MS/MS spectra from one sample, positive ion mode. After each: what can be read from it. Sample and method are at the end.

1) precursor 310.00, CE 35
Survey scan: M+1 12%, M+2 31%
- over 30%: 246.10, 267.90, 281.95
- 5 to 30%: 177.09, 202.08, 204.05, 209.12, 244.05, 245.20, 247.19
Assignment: Likely inorganic or metal-containing ion. A better scan would help confirm this. (p = 0.78). It comes off at 3.5 min.

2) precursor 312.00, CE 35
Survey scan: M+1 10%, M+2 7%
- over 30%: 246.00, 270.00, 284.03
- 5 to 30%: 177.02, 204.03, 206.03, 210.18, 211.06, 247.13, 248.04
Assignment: Likely inorganic or metal-containing ion. A better scan would help confirm this. (p = 0.78). It comes off at 3.6 min.

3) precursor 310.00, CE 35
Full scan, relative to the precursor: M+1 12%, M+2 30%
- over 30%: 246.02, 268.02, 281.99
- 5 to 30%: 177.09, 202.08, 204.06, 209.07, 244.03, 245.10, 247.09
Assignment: Likely inorganic or metal-containing ion. A better scan would help confirm this. (p = 0.78). It comes off at 3.3 min.

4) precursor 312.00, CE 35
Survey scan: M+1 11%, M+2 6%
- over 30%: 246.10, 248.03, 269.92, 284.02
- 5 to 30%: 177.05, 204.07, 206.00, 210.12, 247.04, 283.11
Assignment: Likely inorganic or metal-containing ion. A better scan would help confirm this. (p = 0.78). It comes off at 3.3 min.

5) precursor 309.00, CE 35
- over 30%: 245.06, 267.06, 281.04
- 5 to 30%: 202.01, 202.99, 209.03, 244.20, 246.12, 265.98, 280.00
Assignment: Likely siloxane background ion. A better scan would help confirm this. (p = 0.93). It comes off at 3.6 min.

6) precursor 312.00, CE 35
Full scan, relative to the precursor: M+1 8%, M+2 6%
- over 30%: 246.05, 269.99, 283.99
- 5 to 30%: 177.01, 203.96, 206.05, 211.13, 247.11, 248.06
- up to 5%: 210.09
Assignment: Likely inorganic or metal-containing ion. A better scan would help confirm this. (p = 0.78). It comes off at 3.4 min.

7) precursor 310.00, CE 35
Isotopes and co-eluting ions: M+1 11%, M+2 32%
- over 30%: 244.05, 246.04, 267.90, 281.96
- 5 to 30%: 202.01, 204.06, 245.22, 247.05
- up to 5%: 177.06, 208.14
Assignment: Likely inorganic or metal-containing ion. A better scan would help confirm this. (p = 0.78). It comes off at 3.2 min.

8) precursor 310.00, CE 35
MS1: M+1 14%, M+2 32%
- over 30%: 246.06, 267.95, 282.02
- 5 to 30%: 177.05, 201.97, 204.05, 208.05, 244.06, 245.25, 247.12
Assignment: Likely inorganic or metal-containing ion. A better scan would help confirm this. (p = 0.78). It comes off at 3.2 min.

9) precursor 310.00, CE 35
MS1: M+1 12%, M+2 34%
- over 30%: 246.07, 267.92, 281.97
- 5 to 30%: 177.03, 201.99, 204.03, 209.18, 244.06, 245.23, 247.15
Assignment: Likely inorganic or metal-containing ion. A better scan would help confirm this. (p = 0.78). It comes off at 3.5 min.

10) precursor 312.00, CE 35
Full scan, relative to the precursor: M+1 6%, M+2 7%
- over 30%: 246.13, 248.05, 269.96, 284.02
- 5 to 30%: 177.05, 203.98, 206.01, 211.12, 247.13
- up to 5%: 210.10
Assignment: Likely inorganic or metal-containing ion. A better scan would help confirm this. (p = 0.78). It comes off at 3.2 min.

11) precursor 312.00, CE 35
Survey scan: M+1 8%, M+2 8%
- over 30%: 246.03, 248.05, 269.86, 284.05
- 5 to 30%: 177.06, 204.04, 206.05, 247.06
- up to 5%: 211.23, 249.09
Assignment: Likely inorganic or metal-containing ion. A better scan would help confirm this. (p = 0.78). It comes off at 3.6 min.

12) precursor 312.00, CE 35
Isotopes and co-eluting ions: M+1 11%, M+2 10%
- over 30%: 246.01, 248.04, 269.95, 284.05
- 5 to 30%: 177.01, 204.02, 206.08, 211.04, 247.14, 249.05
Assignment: Likely inorganic or metal-containing ion. A better scan would help confirm this. (p = 0.78). It comes off at 3.4 min.

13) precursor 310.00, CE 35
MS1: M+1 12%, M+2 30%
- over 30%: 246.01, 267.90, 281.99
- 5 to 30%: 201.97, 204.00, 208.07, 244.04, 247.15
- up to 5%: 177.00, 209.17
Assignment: Likely inorganic or metal-containing ion. A better scan would help confirm this. (p = 0.78). It comes off at 3.5 min.

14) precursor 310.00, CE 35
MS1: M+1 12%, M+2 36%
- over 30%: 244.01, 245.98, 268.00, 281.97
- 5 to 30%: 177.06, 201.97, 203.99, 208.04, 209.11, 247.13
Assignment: Likely inorganic or metal-containing ion. A better scan would help confirm this. (p = 0.78). It comes off at 3.4 min.

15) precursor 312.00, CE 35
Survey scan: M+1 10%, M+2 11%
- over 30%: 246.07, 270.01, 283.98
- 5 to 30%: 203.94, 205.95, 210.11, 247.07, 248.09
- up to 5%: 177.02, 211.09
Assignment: Likely inorganic or metal-containing ion. A better scan would help confirm this. (p = 0.78). It comes off at 3.3 min.

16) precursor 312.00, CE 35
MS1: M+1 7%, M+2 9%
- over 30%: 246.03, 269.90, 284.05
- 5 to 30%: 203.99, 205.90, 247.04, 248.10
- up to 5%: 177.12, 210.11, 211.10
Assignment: Likely inorganic or metal-containing ion. A better scan would help confirm this. (p = 0.78). It comes off at 3.4 min.

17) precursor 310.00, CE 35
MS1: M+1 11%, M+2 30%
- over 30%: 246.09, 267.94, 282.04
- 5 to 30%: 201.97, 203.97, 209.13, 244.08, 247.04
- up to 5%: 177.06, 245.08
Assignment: Likely inorganic or metal-containing ion. A better scan would help confirm this. (p = 0.78). It comes off at 3.3 min.

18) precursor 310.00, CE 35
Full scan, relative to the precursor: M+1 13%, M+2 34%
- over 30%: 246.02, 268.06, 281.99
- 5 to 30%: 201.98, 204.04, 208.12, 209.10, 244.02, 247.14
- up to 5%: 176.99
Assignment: Likely inorganic or metal-containing ion. A better scan would help confirm this. (p = 0.78). It comes off at 3.6 min.

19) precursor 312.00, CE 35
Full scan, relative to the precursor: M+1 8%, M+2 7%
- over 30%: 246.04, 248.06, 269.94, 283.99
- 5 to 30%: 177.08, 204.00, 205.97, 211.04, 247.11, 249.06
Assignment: Likely inorganic or metal-containing ion. A better scan would help confirm this. (p = 0.78). It comes off at 3.3 min.

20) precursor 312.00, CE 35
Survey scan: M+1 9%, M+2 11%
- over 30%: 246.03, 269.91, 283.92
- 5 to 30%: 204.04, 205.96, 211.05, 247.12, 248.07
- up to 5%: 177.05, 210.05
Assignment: Likely inorganic or metal-containing ion. A better scan would help confirm this. (p = 0.78). It comes off at 3.5 min.

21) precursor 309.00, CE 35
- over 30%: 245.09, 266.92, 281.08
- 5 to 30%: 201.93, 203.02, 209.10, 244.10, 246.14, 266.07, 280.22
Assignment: Likely siloxane background ion. A better scan would help confirm this. (p = 0.93). It comes off at 3.6 min.

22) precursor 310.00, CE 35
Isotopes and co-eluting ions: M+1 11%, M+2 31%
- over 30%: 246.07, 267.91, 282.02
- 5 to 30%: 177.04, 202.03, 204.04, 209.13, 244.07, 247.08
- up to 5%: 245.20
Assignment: Likely inorganic or metal-containing ion. A better scan would help confirm this. (p = 0.78). It comes off at 3.3 min.

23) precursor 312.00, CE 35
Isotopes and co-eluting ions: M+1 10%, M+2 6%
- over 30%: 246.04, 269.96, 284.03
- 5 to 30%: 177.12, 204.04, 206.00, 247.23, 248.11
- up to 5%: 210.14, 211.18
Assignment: Likely inorganic or metal-containing ion. A better scan would help confirm this. (p = 0.78). It comes off at 3.5 min.

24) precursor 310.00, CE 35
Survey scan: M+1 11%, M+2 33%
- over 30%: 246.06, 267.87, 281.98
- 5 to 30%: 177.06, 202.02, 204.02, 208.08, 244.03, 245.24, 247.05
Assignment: Likely inorganic or metal-containing ion. A better scan would help confirm this. (p = 0.78). It comes off at 3.4 min.

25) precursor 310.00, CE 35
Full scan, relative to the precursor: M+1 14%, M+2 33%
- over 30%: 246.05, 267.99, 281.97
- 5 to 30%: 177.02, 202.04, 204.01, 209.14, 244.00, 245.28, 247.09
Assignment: Likely inorganic or metal-containing ion. A better scan would help confirm this. (p = 0.78). It comes off at 3.6 min.

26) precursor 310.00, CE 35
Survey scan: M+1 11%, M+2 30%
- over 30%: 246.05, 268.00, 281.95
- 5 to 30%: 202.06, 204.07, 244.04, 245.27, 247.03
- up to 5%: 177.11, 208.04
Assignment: Likely inorganic or metal-containing ion. A better scan would help confirm this. (p = 0.78). It comes off at 3.4 min.

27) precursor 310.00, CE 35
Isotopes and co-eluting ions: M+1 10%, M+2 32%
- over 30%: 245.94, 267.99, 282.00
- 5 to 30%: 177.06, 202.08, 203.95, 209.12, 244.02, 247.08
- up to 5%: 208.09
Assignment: Likely inorganic or metal-containing ion. A better scan would help confirm this. (p = 0.78). It comes off at 3.6 min.

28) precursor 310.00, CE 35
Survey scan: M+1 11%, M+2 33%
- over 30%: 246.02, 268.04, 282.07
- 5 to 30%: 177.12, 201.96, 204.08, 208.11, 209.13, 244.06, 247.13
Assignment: Likely inorganic or metal-containing ion. A better scan would help confirm this. (p = 0.78). It comes off at 3.5 min.

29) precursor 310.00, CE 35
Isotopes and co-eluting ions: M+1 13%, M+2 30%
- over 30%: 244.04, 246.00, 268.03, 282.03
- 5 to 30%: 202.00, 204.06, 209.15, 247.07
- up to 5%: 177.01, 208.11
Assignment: Likely inorganic or metal-containing ion. A better scan would help confirm this. (p = 0.78). It comes off at 3.6 min.

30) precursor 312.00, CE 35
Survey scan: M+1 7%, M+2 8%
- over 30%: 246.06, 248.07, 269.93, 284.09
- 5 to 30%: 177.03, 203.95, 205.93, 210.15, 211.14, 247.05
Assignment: Likely inorganic or metal-containing ion. A better scan would help confirm this. (p = 0.78). It comes off at 3.2 min.

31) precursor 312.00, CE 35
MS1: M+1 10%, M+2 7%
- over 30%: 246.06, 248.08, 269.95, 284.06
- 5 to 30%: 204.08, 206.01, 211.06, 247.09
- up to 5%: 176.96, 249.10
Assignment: Likely inorganic or metal-containing ion. A better scan would help confirm this. (p = 0.78). It comes off at 3.3 min.

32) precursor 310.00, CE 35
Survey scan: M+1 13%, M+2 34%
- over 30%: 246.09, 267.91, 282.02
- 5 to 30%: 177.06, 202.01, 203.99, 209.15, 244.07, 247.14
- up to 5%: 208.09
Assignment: Likely inorganic or metal-containing ion. A better scan would help confirm this. (p = 0.78). It comes off at 3.4 min.

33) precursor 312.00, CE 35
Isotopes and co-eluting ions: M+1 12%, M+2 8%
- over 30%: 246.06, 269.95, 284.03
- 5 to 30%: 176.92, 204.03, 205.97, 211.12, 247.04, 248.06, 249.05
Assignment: Likely inorganic or metal-containing ion. A better scan would help confirm this. (p = 0.78). It comes off at 3.6 min.

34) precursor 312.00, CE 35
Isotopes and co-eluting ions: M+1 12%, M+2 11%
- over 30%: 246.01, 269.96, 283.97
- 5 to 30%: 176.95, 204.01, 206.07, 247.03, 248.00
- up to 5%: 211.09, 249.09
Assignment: Likely inorganic or metal-containing ion. A better scan would help confirm this. (p = 0.78). It comes off at 3.5 min.

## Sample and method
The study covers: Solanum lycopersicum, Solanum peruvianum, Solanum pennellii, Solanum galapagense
MS platform: LTQ-FT (Thermo Fisher Scientific)
Sample: organism: Solanum pennellii; cultivar: LA0716; tissue: fruit
Study: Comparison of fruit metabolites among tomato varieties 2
